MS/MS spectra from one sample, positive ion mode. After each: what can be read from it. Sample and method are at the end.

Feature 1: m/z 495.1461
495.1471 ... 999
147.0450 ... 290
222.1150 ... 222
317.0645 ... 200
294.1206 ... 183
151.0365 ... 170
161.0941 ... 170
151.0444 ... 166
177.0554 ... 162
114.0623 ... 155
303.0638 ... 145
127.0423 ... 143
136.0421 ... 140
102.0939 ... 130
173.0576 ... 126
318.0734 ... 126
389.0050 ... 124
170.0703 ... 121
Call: C21H28NaO12+; most likely C21H28O12 as [M+Na]+. No structure assigned. This ion alone may not settle the call. Estimated probability 0.85. Retention time: 4.7 min.

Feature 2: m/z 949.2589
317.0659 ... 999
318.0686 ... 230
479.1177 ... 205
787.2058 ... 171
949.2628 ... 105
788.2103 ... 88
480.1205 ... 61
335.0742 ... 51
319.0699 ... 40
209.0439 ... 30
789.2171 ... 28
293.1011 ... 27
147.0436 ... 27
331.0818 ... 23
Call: Main product ions: 479.1177 C22H23O12+, 335.0742 C16H15O8+, 317.0659 C16H13O7+. Tentatively COc1cc(-c2[o+]c3cc(O)cc(OC4OC(CO)C(O)C(O)C4O)c3cc2OC2OC(COC3OC(C)C(OC(=O)C=Cc4ccc(O)c(O)c4)C(O)C3O)C(O)C(O)C2O)cc(O)c1O or a related isomer (C43H49O24, [M]+). Likely class: Flavonoids. Estimated probability 0.53. Retention time: 4.8 min.
Ranked candidates for C43H49O24 [M]+: COc1cc(-c2[o+]c3cc(O)cc(OC4OC(CO)C(O)C(O)C4O)c3cc2OC2OC(COC3OC(C)C(OC(=O)C=Cc4ccc(O)c(O)c4)C(O)C3O)C(O)C(O)C2O)cc(O)c1O, p=0.38; COc1cc(-c2[o+]c3cc(O)cc(OC4OC(CO)C(O)C(O)C4O)c3cc2OC2OC(COC3OC(C)C(O)C(O)C3O)C(O)C(OC(=O)C=Cc3ccc(O)c(O)c3)C2O)cc(O)c1O, p=0.06; not listed, p=0.56

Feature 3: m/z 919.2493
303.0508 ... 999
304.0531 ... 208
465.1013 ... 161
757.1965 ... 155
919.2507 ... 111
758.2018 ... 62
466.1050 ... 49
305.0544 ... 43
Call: Fragment formulas: 465.1013 C21H21O12+, 303.0508 C15H11O7+. Tentatively Delphinidin-3-coumaroyl rutinoside-5-glucoside, CC1OC(OCC2OC(Oc3cc4c(OC5OC(CO)C(O)C(O)C5O)cc(O)cc4[o+]c3-c3cc(O)c(O)c(O)c3)C(O)C(O)C2O)C(O)C(O)C1OC(=O)C=Cc1ccc(O)cc1 or a related isomer (C42H47O23, [M]+). Likely class: Flavonoids. Estimated probability 0.54. Retention time: 4.8 min.
Ranked candidates for C42H47O23 [M]+: Delphinidin-3-coumaroyl rutinoside-5-glucoside, CC1OC(OCC2OC(Oc3cc4c(OC5OC(CO)C(O)C(O)C5O)cc(O)cc4[o+]c3-c3cc(O)c(O)c(O)c3)C(O)C(O)C2O)C(O)C(O)C1OC(=O)C=Cc1ccc(O)cc1, p=0.54; CC1OC(OCC2OC(Oc3cc4c(OC5OC(CO)C(O)C(O)C5O)cc(O)cc4[o+]c3-c3cc(O)c(O)c(O)c3)C(O)C(O)C2O)C(O)C(OC(=O)C=Cc2ccc(O)cc2)C1O, p=0.04; not listed, p=0.42

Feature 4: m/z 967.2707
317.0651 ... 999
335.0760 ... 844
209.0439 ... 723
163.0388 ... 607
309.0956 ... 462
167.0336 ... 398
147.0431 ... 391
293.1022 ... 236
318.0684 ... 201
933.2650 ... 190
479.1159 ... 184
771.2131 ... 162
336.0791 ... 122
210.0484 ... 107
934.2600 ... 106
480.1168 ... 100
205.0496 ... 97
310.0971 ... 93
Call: Main product ions: 335.0760 C16H15O8+, 317.0651 C16H13O7+, 309.0956 C15H17O7+, 209.0439 C10H9O5+, 167.0336 C8H7O4+, 163.0388 C9H7O3+. C43H51O25+; most likely C43H50O25 as [M+H]+. No structure assigned. Estimated probability 0.79. Retention time: 4.8 min.

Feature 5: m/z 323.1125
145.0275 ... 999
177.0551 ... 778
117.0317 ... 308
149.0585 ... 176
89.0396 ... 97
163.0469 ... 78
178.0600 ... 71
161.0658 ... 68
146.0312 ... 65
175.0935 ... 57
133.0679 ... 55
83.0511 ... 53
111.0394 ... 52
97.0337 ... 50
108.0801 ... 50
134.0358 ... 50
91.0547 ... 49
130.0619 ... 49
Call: Assigned ions: 177.0551 C10H9O3+, 145.0275 C9H5O2+. Tentatively COc1cc(C=CC(=O)OC2C(C)OC(O)C(O)C2O)ccc1O or a related isomer (C16H20O8, [M+H-H2O]+). Likely class: Cinnamic acids and derivatives. Estimated probability 0.52. Retention time: 4.8 min.
Ranked candidates for C16H20O8 [M+H-H2O]+: COc1cc(C=CC(=O)OC2C(C)OC(O)C(O)C2O)ccc1O, p=0.40; COc1cc(C=CC(=O)OC2C(O)C(C)OC(O)C2O)ccc1O, p=0.06; COc1cc(C=CC(=O)OC2C(O)OC(C)C(O)C2O)ccc1O, p=0.06; not listed, p=0.48

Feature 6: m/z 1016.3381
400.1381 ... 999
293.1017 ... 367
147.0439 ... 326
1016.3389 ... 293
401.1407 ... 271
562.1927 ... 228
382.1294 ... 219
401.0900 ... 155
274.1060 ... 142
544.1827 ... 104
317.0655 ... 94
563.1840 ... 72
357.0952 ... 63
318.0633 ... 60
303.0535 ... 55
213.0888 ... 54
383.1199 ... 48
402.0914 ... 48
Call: Assigned ions: 400.1381 C21H22NO7+, 382.1294 C21H20NO6+, 293.1017 C15H17O6+, 147.0439 C9H7O2+. Ion formula probably C48H58NO23+. Likely class: Flavonoids. Estimated probability 0.73. Retention time: 4.8 min.

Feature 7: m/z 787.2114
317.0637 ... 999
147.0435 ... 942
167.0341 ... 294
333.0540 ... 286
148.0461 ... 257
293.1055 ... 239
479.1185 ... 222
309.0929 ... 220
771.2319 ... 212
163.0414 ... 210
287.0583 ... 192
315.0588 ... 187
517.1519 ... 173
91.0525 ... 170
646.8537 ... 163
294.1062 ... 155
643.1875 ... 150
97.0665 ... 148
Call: Main product ions: 317.0637 C16H13O7+, 167.0341 C8H7O4+, 147.0435 C9H7O2+. Ion formula probably C37H39O19+. Likely class: Flavonoids. Estimated probability 0.59. Retention time: 4.9 min.
Ranked candidates: Petunidin 3-(6''-p-coumarylglucoside)-5-glucoside, COc1cc(-c2[o+]c3cc(O)cc(OC4OC(CO)C(O)C(O)C4O)c3cc2OC2OC(COC(=O)C=Cc3ccc(O)cc3)C(O)C(O)C2O)cc(O)c1O as [M]+, p=0.21; COc1cc(-c2oc3cc(OC4OC(C)C(O)C(O)C4O)cc(O)c3c(=O)c2OC2OC(COC(=O)C=Cc3ccc(O)c(O)c3)C(O)C(O)C2O)ccc1O as [M+H]+, p=0.04; not listed, p=0.75

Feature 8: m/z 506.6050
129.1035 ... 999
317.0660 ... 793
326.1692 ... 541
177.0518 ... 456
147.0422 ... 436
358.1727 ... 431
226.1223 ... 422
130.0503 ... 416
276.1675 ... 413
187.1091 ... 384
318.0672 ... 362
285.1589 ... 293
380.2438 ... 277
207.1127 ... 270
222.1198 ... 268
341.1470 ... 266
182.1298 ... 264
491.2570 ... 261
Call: By mass alone: 129.1035 C6H13N2O+. Retention time: 4.9 min.

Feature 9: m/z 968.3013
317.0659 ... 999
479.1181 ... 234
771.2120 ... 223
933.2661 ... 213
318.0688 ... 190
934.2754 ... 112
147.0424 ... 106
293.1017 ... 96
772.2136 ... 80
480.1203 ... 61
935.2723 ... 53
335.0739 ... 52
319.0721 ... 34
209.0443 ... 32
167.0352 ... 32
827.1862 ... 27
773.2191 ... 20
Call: Peaks explained: 933.2661 C43H49O23+, 479.1181 C22H23O12+, 335.0739 C16H15O8+, 317.0659 C16H13O7+, 293.1017 C15H17O6+, 147.0424 C9H7O2+. Ion formula probably C43H54NO24+. Estimated probability 0.54. Retention time: 4.9 min.

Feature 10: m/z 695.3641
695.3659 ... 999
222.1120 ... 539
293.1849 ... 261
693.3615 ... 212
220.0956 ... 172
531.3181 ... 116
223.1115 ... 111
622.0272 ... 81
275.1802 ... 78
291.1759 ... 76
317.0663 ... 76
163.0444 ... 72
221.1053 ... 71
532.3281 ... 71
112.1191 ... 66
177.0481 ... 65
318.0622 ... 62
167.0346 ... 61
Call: Peaks explained: 293.1849 C16H25N2O3+, 222.1120 C12H16NO3+. C37H51N4O9+; most likely C37H50N4O9 as [M+H]+. No structure assigned. Likely class: Phenols. Estimated probability 0.75. Retention time: 5.0 min.
Ranked candidates for C37H50N4O9 [M+H]+: O=C(CCc1ccc(O)c(O)c1)NCCCNCCCCN(CCCNC(=O)CCc1ccc(O)c(O)c1)C(=O)CCc1ccc(O)c(O)c1 (in silico), p=0.11; NCCCN(CCCCN(CCCNC(=O)CCc1ccc(O)c(O)c1)C(=O)CCc1ccc(O)c(O)c1)C(=O)CCc1ccc(O)c(O)c1, p=0.06; not listed, p=0.83

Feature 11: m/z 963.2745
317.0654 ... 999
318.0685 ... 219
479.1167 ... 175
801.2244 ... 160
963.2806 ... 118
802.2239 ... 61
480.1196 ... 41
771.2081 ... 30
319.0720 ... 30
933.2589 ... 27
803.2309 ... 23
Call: Tentatively COc1cc(C=CC(=O)OC2C(C)OC(OCC3OC(Oc4cc5c(OC6OC(CO)C(O)C(O)C6O)cc(O)cc5[o+]c4-c4cc(O)c(O)c(OC)c4)C(O)C(O)C3O)C(O)C2O)ccc1O or a related isomer (C44H51O24, [M]+). Likely class: Flavonoids. Estimated probability 0.53. Retention time: 5.0 min.
Ranked candidates for C44H51O24 [M]+: COc1cc(C=CC(=O)OC2C(C)OC(OCC3OC(Oc4cc5c(OC6OC(CO)C(O)C(O)C6O)cc(O)cc5[o+]c4-c4cc(O)c(O)c(OC)c4)C(O)C(O)C3O)C(O)C2O)ccc1O, p=0.33; COc1ccc(C=CC(=O)OC2C(C)OC(OCC3OC(Oc4cc5c(OC6OC(CO)C(O)C(O)C6O)cc(O)cc5[o+]c4-c4cc(O)c(O)c(OC)c4)C(O)C(O)C3O)C(O)C2O)cc1O, p=0.04; COc1cc(C=CC(=O)OC2C(O)C(C)OC(OC3C(CO)OC(Oc4cc5c(OC6OC(CO)C(O)C(O)C6O)cc(O)cc5[o+]c4-c4cc(O)c(O)c(OC)c4)C(O)C3O)C2O)ccc1O, p=0.04; not listed, p=0.59

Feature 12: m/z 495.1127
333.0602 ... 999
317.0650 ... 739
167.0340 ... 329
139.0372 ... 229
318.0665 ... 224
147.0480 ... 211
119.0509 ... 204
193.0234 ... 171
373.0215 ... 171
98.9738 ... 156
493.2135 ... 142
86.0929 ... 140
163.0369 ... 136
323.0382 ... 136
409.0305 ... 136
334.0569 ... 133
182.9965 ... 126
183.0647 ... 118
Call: C22H23O13+; most likely C22H22O13 as [M+H]+. No structure assigned. A better scan would help confirm this. Estimated probability 0.72. Retention time: 5.0 min.

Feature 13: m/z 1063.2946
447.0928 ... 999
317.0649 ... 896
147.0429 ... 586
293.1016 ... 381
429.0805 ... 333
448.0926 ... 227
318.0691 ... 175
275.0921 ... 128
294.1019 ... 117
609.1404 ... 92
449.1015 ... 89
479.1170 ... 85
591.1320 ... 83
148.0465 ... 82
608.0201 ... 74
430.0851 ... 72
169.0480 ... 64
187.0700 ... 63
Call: Fragments: 317.0649 C16H13O7+, 293.1016 C15H17O6+, 147.0429 C9H7O2+. Ion formula probably C48H55O27+. Estimated probability 0.87. Retention time: 5.0 min.

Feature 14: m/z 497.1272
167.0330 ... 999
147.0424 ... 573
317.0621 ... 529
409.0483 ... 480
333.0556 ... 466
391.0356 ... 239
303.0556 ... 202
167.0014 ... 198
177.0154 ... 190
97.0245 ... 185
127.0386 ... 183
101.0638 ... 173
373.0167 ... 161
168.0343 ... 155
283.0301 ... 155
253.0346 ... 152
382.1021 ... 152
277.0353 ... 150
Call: Neutral losses: C6H12O6 to 317.0621. Retention time: 5.0 min.

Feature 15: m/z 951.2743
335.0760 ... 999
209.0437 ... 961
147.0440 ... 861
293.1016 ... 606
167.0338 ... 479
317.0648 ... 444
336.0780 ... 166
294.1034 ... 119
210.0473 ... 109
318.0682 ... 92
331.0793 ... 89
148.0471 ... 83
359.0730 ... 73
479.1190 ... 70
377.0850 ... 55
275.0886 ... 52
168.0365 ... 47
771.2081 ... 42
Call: Main product ions: 335.0760 C16H15O8+, 293.1016 C15H17O6+, 209.0437 C10H9O5+, 147.0440 C9H7O2+. C43H51O24+; most likely C43H50O24 as [M+H]+. No structure assigned. Likely class: Flavonoids. Estimated probability 0.81. Retention time: 5.0 min.

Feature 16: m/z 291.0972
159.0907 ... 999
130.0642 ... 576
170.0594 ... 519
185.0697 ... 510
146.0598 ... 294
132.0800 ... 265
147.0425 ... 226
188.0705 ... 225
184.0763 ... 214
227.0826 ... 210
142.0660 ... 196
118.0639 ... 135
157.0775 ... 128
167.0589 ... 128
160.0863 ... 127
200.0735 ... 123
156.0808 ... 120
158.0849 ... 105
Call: Fragment formulas: 159.0907 C10H11N2+, 130.0642 C9H8N+. Tentatively Malonyltryptophan, O=C(O)CC(=O)NC(Cc1c[nH]c2ccccc12)C(=O)O (C14H14N2O5, [M+H]+). Likely class: Carboxylic acids and derivatives. Estimated probability 0.65. Retention time: 5.0 min.
Ranked candidates for C14H14N2O5 [M+H]+: Malonyltryptophan, O=C(O)CC(=O)NC(Cc1c[nH]c2ccccc12)C(=O)O, p=0.65; not listed, p=0.35

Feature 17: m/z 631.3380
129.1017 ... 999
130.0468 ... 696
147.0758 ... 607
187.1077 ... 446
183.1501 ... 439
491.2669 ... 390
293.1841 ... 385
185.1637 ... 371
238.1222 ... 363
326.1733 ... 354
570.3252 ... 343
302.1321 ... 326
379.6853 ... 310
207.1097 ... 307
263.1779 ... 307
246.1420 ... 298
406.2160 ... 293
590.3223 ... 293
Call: No annotation. Retention time: 5.1 min.

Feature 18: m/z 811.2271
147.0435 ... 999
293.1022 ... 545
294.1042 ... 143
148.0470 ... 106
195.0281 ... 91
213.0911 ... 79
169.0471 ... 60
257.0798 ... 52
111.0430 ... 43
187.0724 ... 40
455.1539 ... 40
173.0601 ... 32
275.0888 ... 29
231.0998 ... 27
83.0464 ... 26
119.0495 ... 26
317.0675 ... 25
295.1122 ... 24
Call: Assigned ions: 293.1022 C15H17O6+, 195.0281 C9H7O5+, 147.0435 C9H7O2+. Ion formula probably C36H43O21+. Estimated probability 0.66. Retention time: 5.1 min.

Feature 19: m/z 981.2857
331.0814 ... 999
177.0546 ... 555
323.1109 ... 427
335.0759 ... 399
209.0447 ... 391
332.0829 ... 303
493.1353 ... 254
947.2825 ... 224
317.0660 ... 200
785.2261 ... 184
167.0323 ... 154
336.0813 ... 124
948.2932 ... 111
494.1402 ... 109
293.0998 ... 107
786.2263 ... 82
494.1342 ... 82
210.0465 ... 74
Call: Assigned ions: 335.0759 C16H15O8+, 331.0814 C17H15O7+, 323.1109 C16H19O7+, 317.0660 C16H13O7+, 209.0447 C10H9O5+, 177.0546 C10H9O3+. Ion formula probably C44H53O25+. Estimated probability 0.63. Retention time: 5.1 min.

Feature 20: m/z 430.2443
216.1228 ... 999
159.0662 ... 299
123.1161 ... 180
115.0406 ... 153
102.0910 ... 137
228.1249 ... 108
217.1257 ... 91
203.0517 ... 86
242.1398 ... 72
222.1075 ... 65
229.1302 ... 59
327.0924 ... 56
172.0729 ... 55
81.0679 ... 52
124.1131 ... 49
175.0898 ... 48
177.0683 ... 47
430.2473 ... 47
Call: [M+H]+ of C21H35NO8, probably COC(=O)CCC(=O)OCCN1C(C)(C)CC(OC(=O)CCC(=O)OC)CC1(C)C. A better scan would help confirm this. Estimated probability 0.72. Retention time: 5.1 min.
Ranked candidates for C21H35NO8 [M+H]+: COC(=O)CCC(=O)OCCN1C(C)(C)CC(OC(=O)CCC(=O)OC)CC1(C)C, p=0.72; not listed, p=0.28

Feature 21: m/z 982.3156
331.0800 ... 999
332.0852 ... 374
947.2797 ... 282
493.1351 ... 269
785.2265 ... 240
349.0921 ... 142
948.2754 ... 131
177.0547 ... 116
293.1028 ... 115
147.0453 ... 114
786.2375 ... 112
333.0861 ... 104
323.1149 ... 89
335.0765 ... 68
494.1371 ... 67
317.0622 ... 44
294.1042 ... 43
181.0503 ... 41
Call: Ion formula probably C44H56NO24+. This ion alone may not settle the call. Estimated probability 0.89. Retention time: 5.1 min.

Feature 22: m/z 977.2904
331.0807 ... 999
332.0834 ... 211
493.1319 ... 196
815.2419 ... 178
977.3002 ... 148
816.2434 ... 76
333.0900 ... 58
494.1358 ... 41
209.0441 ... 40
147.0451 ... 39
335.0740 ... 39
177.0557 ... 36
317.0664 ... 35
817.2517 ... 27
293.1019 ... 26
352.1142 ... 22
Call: Tentatively COc1cc(C=CC(=O)OC2C(C)OC(OCC3OC(Oc4cc5c(OC6OC(CO)C(O)C(O)C6O)cc(O)cc5[o+]c4-c4cc(OC)c(O)c(OC)c4)C(O)C(O)C3O)C(O)C2O)ccc1O or a related isomer (C45H53O24, [M]+). Likely class: Flavonoids. Estimated probability 0.52. Retention time: 5.2 min.

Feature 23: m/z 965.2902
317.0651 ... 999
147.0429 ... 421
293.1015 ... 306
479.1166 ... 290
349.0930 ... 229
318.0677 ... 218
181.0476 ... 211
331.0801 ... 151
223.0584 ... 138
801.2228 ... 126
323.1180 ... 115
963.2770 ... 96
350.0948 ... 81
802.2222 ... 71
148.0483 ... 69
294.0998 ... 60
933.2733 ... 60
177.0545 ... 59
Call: Ion formula probably C44H53O24+. Estimated probability 0.76. Retention time: 5.2 min.

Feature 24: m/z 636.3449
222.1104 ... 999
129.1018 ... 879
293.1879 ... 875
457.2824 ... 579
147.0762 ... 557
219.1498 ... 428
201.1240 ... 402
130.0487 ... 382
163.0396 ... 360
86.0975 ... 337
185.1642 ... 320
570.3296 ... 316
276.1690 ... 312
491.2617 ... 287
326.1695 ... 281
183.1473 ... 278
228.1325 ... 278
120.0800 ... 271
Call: By mass alone: 86.0975 C5H12N+. Retention time: 5.2 min.

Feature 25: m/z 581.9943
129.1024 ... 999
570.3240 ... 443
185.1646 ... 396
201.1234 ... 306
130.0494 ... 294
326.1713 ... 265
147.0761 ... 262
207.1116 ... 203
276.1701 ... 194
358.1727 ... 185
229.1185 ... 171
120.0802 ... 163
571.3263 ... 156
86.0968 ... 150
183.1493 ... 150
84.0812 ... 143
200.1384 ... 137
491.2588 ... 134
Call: By mass alone: 86.0968 C5H12N+, 84.0812 C5H10N+. Retention time: 5.2 min.

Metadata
Sample origin: Solanum tuberosum
Acquired on: maXis Impact
Study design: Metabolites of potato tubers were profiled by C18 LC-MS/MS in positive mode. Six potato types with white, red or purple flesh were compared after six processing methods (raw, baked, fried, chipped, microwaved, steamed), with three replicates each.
Sample: flesh color: Purple; treatment: Fries; method: C18 reversed-phase, positive polarity, maXis Impact; strain: All Blue; material: potato tuber
Project: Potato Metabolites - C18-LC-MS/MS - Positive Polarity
